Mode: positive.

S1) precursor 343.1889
> [83.086:10] "C6H11+"
> [93.070:5] "C7H9+"
> [95.086:6] "C7H11+"
> [98.984:27] "H4O4P+"
> [101.096:14] "C6H13O+"
> [107.086:6] "C8H11+"
> [109.065:5] "C7H9O+"
> [109.102:6] "C8H13+"
> [119.086:9] "C9H11+"
> [121.101:7] "C9H13+"
> [123.080:6] "C8H11O+"
> [131.085:5] "C10H11+"
> [133.102:7] "C10H13+"
> [137.096:5] "C9H13O+"
> [143.011:19] "C2H8O5P+"
> [145.102:6] "C11H13+"
> [147.081:6] "C10H11O+"
> [157.101:10] "C12H13+"
> [171.118:6] "C13H15+"
> [195.118:6]
> [197.132:5]
> [199.073:9] "C6H16O5P+"
> [223.149:8]
> [237.128:6]
> [243.099:25] "C8H20O6P+"
> [251.145:6]
> [255.138:6]
> [255.177:5]
> [269.190:5]
> [279.174:9]
> [281.155:6]
> [283.134:7]
> [297.185:9]
> [325.145:9]
> [325.180:18]
> [343.190:100] "C14H32O7P+ (precursor)"
Annotation: [M+H]+ of C14H31O7P; a weak lead is bis(2-butoxyethyl) 2-hydroxyethyl phosphate, CCCCOCCOP(=O)(OCCO)OCCOCCCC or something close to it. (p = 0.51). RT = 493 s.
Chance of each structure for C14H31O7P [M+H]+: bis(2-butoxyethyl) 2-hydroxyethyl phosphate, CCCCOCCOP(=O)(OCCO)OCCOCCCC: 22% | not listed: 78%

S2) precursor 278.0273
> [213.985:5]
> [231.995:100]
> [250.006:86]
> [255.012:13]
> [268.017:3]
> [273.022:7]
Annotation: Likely metal adduct ion. (p = 0.59). RT = 505 s

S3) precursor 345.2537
> [95.086:2] "C7H11+"
> [97.064:1] "C6H9O+"
> [109.065:2] "C7H9O+"
> [109.101:1] "C8H13+"
> [121.101:2] "C9H13+"
> [123.081:1] "C8H11O+"
> [140.017:1]
> [143.086:1] "C11H11+"
> [145.101:1] "C11H13+"
> [147.080:2] "C10H11O+"
> [149.108:2] "C9H13N2+"
> [157.101:2] "C12H13+"
> [159.117:2] "C12H15+"
> [171.117:1] "C13H15+"
> [174.115:16] "C11H14N2+•"
> [196.079:1]
> [199.112:2] "C14H15O+"
> [211.112:1]
> [225.127:2]
> [229.170:3] "C15H21N2+"
> [231.186:3] "C15H23N2+"
> [237.163:1] "C18H21+"
> [239.143:2]
> [244.194:14] "C16H24N2+•"
> [245.201:17] "C16H25N2+"
> [259.143:2] "C15H19N2O2+ (C6H14 lost)"
> [271.214:1]
> [274.167:10] "C16H22N2O2+•"
> [281.155:2]
> [281.190:1] "C20H25O+ (CH8N2O lost)"
> [299.164:2]
> [299.197:2]
> [327.159:3]
> [327.195:2]
> [330.231:2] "C20H30N2O2+•"
> [345.254:100] "C21H33N2O2+ (precursor)"
Annotation: Composition C21H33N2O2+; not identified further. A better scan would help confirm this. (p = 0.93). RT = 509 s

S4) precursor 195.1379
> [81.070:17] "C6H9+"
> [83.086:14] "C6H11+"
> [85.065:11] "C5H9O+"
> [89.060:29]
> [91.054:12] "C7H7+"
> [93.070:37] "C7H9+"
> [95.086:61] "C7H11+"
> [107.086:54] "C8H11+ (C4H8O2 lost)"
> [109.065:10] "C7H9O+ (C5H10O lost)"
> [109.101:100] "C8H13+ (C4H6O2 lost)"
> [109.959:24]
> [111.081:43] "C7H11O+ (C5H8O lost)"
> [112.967:15]
> [119.086:10] "C9H11+ (C3H8O2 lost)"
> [121.101:67] "C9H13+ (C3H6O2 lost)"
> [123.081:10] "C8H11O+ (C4H8O lost)"
> [123.117:11] "C9H15+ (C3H4O2 lost)"
> [125.096:27] "C8H13O+ (C4H6O lost)"
> [131.086:11] "C10H11+ (C2H8O2 lost)"
> [133.086:15]
> [135.044:36]
> [135.081:24] "C9H11O+ (C3H8O lost)"
> [135.117:38] "C10H15+ (C2H4O2 lost)"
> [136.047:73]
> [137.096:39] "C9H13O+ (C3H6O lost)"
> [139.076:34] "C8H11O2+ (C4H8 lost)"
> [149.096:26] "C10H13O+ (C2H6O lost)"
> [149.132:61] "C11H17+ (CH2O2 lost)"
> [151.149:10] "C11H19+ (CO2 lost)"
> [153.091:19] "C9H13O2+ (C3H6 lost)"
> [159.117:12] "C12H15+ (2 H2O lost)"
> [167.143:40] "C11H19O+ (CO lost)"
> [177.091:17]
> [177.128:21] "C12H17O+ (H2O lost)"
> [177.164:71]
> [195.138:65] "C12H19O2+ (precursor)"
Annotation: Likely formula C12H18O2 ([M+H]+, ion C12H19O2+). (p = 0.85). RT = 509 s

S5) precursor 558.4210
> [87.044:15] "C4H7O2+"
> [89.060:7] "C4H9O2+"
> [99.081:5] "C6H11O+"
> [101.096:4] "C6H13O+"
> [115.075:13] "C6H11O2+"
> [117.091:100] "C6H13O2+"
> [175.133:38] "C9H19O3+"
> [233.175:14] "C12H25O4+"
> [291.216:3]
> [447.346:2]
> [541.394:2]
Annotation: [M+NH4]+ of C27H56O10; best candidate, uncertain: PPG (9), CC(O)COC(C)COC(C)COC(C)COC(C)COC(C)COC(C)COC(C)COC(C)CO. Likely class: Organooxygen compounds. (p = 0.66). RT = 509 s.
Chance of each structure for C27H56O10 [M+NH4]+: PPG (9), CC(O)COC(C)COC(C)COC(C)COC(C)COC(C)COC(C)COC(C)COC(C)CO: 66% | not listed: 34%

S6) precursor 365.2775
> [81.070:2]
> [93.070:3] "C7H9+"
> [95.086:5] "C7H11+"
> [107.086:3] "C8H11+"
> [109.101:3] "C8H13+"
> [123.117:3] "C9H15+"
> [126.053:44] "C4H9NNaO2+"
> [145.102:3] "C11H13+"
> [147.117:2]
> [157.102:2]
> [159.117:3] "C12H15+"
> [171.117:3] "C13H15+"
> [173.096:4] "C12H13O+"
> [173.132:2]
> [185.132:3] "C14H17+"
> [187.112:2]
> [217.123:3]
> [227.145:2]
> [240.233:28] "C15H30NO+"
> [255.139:3]
> [255.174:2]
> [262.214:44] "C15H29NNaO+"
> [269.154:2]
> [273.148:3]
> [273.185:3]
> [283.168:3]
> [287.165:3]
> [301.180:7]
> [301.213:2]
> [307.272:57] "C17H36N2NaO+ (C2H2O2 lost)"
> [319.152:3]
> [319.190:3]
> [329.138:2]
> [329.175:4]
> [347.187:7]
> [365.278:100] "C19H38N2NaO3+ (precursor)"
Annotation: Likely Lauramidopropyl betaine, CCCCCCCCCCCC(=O)NCCC[N+](C)(C)CC(=O)[O-] or a close isomer (C19H38N2O3, [M+Na]+). (p = 0.89). RT = 515 s.
Chance of each structure for C19H38N2O3 [M+Na]+: Lauramidopropyl betaine, CCCCCCCCCCCC(=O)NCCC[N+](C)(C)CC(=O)[O-]: 89% | not listed: 11%

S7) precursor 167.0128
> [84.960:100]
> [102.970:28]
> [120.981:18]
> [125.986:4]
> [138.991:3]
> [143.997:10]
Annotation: Likely inorganic or metal-containing ion. (p = 0.80). RT = 518 s

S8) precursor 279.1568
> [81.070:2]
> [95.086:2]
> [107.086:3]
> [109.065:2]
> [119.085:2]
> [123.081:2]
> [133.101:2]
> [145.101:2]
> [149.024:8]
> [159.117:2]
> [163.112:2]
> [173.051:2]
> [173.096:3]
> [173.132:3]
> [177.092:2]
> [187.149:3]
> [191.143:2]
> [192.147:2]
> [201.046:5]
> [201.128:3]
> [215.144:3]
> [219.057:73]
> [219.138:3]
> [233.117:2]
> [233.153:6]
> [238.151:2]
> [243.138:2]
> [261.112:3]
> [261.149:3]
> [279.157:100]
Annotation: Composition C14H24NaO4+; not identified further. Another ion of the same compound would help confirm this. RT = 519 s

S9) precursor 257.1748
> [79.054:6] "C6H7+"
> [81.070:14] "C6H9+"
> [83.086:11] "C6H11+"
> [85.065:3] "C5H9O+"
> [91.054:8] "C7H7+"
> [93.070:15] "C7H9+"
> [95.086:24] "C7H11+"
> [97.065:8] "C6H9O+"
> [97.101:10] "C7H13+"
> [105.070:10] "C8H9+"
> [107.086:9] "C8H11+"
> [109.101:19] "C8H13+"
> [111.081:4] "C7H11O+"
> [117.070:3] "C9H9+"
> [119.086:33] "C9H11+"
> [121.101:10] "C9H13+"
> [123.081:14] "C8H11O+"
> [133.101:16] "C10H13+"
> [135.080:5] "C9H11O+"
> [135.117:6] "C10H15+"
> [137.096:19] "C9H13O+"
> [143.086:5] "C11H11+"
> [147.117:11] "C11H15+"
> [149.132:6] "C11H17+"
> [151.148:8] "C11H19+"
> [157.101:3] "C12H13+"
> [161.132:8] "C12H17+ (C2H8O4 lost)"
> [175.148:64] "C13H19+ (CH6O4 lost)"
> [185.132:12] "C14H17+ (H8O4 lost)"
> [193.159:34] "C13H21O+ (CH2O2 + H2O lost)"
> [197.132:4]
> [203.143:18] "C14H19O+ (3 H2O lost)"
> [211.112:3]
> [221.154:24] "C14H21O2+ (2 H2O lost)"
> [239.163:8]
> [257.175:100] "C14H25O4+ (precursor)"
Annotation: A weak lead: FA 14:2;O2, C14H24O4, [M+H]+. (p = 0.66). RT = 519 s

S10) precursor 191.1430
> [91.054:6] "C7H7+"
> [105.070:11] "C8H9+ (C5H10O lost)"
> [105.963:34]
> [107.086:20] "C8H11+ (C5H8O lost)"
> [116.966:10]
> [117.070:9] "C9H9+ (C4H10O lost)"
> [119.085:13] "C9H11+ (C4H8O lost)"
> [121.065:6] "C8H9O+ (C5H10 lost)"
> [121.101:16] "C9H13+ (C4H6O lost)"
> [131.086:14] "C10H11+ (C3H8O lost)"
> [133.101:14] "C10H13+ (C3H6O lost)"
> [135.081:27] "C9H11O+ (C4H8 lost)"
> [135.117:7] "C10H15+ (C3H4O lost)"
> [139.982:18]
> [140.030:34]
> [145.101:31] "C11H13+ (C2H6O lost)"
> [149.096:14] "C10H13O+ (C3H6 lost)"
> [149.133:5] "C11H17+ (C2H2O lost)"
> [149.953:7]
> [150.015:17]
> [158.109:9] "C12H14+•"
> [161.803:5]
> [163.112:7] "C11H15O+ (C2H4 lost)"
> [163.148:7] "C12H19+ (CO lost)"
> [167.964:7]
> [167.977:15]
> [168.025:38]
> [173.096:21]
> [173.132:48] "C13H17+ (H2O lost)"
> [191.143:100] "C13H19O+ (precursor)"
Annotation: Tentative composition C13H19O+. (p = 0.78). RT = 520 s

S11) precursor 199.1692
> [78.997:3]
> [79.054:11] "C6H7+"
> [81.070:89] "C6H9+"
> [83.086:21] "C6H11+"
> [85.065:12] "C5H9O+"
> [91.054:3]
> [93.070:25] "C7H9+"
> [95.086:28] "C7H11+"
> [97.008:14]
> [97.065:2]
> [97.101:7] "C7H13+"
> [99.080:12] "C6H11O+"
> [106.992:26]
> [107.086:43] "C8H11+ (C4H12O2 lost)"
> [109.101:7] "C8H13+ (C4H10O2 lost)"
> [111.080:3]
> [111.117:2]
> [121.101:32] "C9H13+ (C3H10O2 lost)"
> [123.080:2]
> [123.117:31] "C9H15+ (C3H8O2 lost)"
> [125.003:67]
> [125.096:4] "C8H13O+ (C4H10O lost)"
> [130.008:2]
> [135.117:9] "C10H15+ (C2H8O2 lost)"
> [137.132:4] "C10H17+ (C2H6O2 lost)"
> [148.019:3]
> [156.062:3]
> [158.003:33]
> [158.154:12]
> [163.148:33] "C12H19+ (2 H2O lost)"
> [165.068:9]
> [176.014:23]
> [181.159:2]
> [199.169:100] "C12H23O2+ (precursor)"
Annotation: Likely formula C12H22O2 ([M+H]+, ion C12H23O2+). (p = 0.81). RT = 521 s

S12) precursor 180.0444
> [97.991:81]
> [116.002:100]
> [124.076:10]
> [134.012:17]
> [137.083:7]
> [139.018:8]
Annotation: Probably not a sample metabolite as such: calcium adduct ion, CaC6H10N3O+. (p = 0.90). RT = 522 s

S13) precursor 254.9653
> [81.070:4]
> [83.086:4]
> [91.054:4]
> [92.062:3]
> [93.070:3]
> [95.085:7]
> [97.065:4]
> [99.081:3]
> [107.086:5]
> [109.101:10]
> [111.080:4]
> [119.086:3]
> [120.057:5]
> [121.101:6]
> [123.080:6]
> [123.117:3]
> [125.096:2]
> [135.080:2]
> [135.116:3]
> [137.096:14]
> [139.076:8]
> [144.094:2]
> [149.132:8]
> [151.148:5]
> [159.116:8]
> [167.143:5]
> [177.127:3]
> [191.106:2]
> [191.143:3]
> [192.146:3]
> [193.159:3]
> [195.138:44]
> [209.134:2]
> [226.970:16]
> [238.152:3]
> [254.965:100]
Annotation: Precursor loses CO to 226.970. Formula: undetermined. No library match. RT = 523 s

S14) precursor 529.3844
> [81.070:14] "C6H9+"
> [81.966:4]
> [83.086:16] "C6H11+"
> [84.081:6] "C5H10N+"
> [95.086:5] "C7H11+"
> [101.060:11] "C5H9O2+"
> [123.117:33] "C9H15+"
> [140.143:67] "C9H18N+"
> [279.773:5]
> [342.264:29] "C19H36NO4+"
> [482.384:36]
> [529.385:100] "C28H53N2O7+ (precursor)"
Annotation: Likely formula C28H52N2O7 ([M+H]+, ion C28H53N2O7+). (p = 0.85). RT = 526 s

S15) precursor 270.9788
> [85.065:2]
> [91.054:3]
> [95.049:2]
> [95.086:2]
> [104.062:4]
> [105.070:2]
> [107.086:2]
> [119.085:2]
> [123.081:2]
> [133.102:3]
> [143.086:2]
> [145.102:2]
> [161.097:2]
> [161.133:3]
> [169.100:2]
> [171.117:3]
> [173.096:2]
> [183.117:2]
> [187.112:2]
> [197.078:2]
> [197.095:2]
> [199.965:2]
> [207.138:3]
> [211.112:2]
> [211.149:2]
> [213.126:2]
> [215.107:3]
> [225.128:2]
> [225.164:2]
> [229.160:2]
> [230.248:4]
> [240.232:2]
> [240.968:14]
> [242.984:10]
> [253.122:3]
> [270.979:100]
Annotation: Precursor loses CO to 242.984, CH2O to 240.968. Formula: undetermined. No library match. RT = 530 s

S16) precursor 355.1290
> [79.046:1]
> [81.070:2] "C6H9+"
> [83.049:1]
> [95.085:1] "C7H11+"
> [109.065:2] "C7H9O+"
> [109.101:2] "C8H13+"
> [118.848:1]
> [145.101:2] "C11H13+"
> [187.114:2]
> [193.105:1]
> [193.124:2]
> [201.066:3] "C11H9N2O2+"
> [209.131:2]
> [211.148:2] "C16H19+"
> [229.061:28] "C12H9N2O3+"
> [233.093:2] "C12H13N2O3+"
> [246.063:9] "C12H10N2O4+•"
> [261.087:32] "C13H13N2O4+ (C6H6O lost)"
> [262.093:2]
> [308.900:1]
> [314.143:2]
> [337.181:2]
> [340.104:5]
> [355.128:100] "C19H19N2O5+ (precursor)"
Annotation: Likely formula C19H18N2O5 ([M+H]+, ion C19H19N2O5+). (p = 0.86). RT = 534 s

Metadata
Source given for the study: environmental samples
Mass spectrometer: Q Exactive
Study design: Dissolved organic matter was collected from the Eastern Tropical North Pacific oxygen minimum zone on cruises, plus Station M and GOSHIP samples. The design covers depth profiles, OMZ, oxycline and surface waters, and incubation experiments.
Setting: AMZ
Latitude and longitude as deposited: 18.50 N, 108.50 W
Extract: solid phase extraction (PPL), methanol
Method: C18 reverse phase, Q Exactive, positive ESI
Material: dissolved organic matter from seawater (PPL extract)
Data set: Lab ETNP 2017 and 2018
Keywords: DOM, marine metabolomes
Repository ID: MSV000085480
